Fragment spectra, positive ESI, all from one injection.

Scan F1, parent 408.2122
86.0966:999[C5H12N+] 136.0756:789[C8H10NO+] 249.1607:644[C14H21N2O2+] 389.2208:262 120.0810:186[C8H10N+] 70.0655:175[C4H8N+] 166.0863:170[C9H12NO2+] 313.0347:151 270.9022:150 122.0951:145
Call: Tentatively Glu-Ile-Phe, CCC(C)C(NC(=O)C(N)CCC(=O)O)C(=O)NC(Cc1ccccc1)C(=O)O or a related isomer (C20H29N3O6, [M+H]+). A better scan would help confirm this. tR 181 s.
Candidates for C20H29N3O6 [M+H]+, with the chance of each: Glu-Leu-Phe, CC(C)CC(NC(=O)C(N)CCC(=O)O)C(=O)NC(Cc1ccccc1)C(=O)O 26% | Glu-Ile-Phe, CCC(C)C(NC(=O)C(N)CCC(=O)O)C(=O)NC(Cc1ccccc1)C(=O)O 20% | other 54%

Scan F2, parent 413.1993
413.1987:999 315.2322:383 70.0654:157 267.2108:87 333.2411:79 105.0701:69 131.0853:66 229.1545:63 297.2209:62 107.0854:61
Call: Low-mass fragments fit 131.0853 C10H11+, 107.0854 C8H11+, 105.0701 C8H9+, 70.0654 C4H8N+. Formula: undetermined. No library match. tR 182 s.

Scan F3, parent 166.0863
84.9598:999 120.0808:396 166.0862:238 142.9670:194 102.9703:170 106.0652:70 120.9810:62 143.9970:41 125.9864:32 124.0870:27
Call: The ion is C9H12NO2+. Some main peaks are unassigned, so the spectrum may be mixed. tR 182 s.

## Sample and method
Source: Rattus
MS platform: Q Exactive
Preparation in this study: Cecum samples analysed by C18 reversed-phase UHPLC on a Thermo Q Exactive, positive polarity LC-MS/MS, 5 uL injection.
Material: cecum
Method: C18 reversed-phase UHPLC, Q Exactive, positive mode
Dataset: SEED - Rat Cecum
Keywords: SEED, CMI, rat, cecum
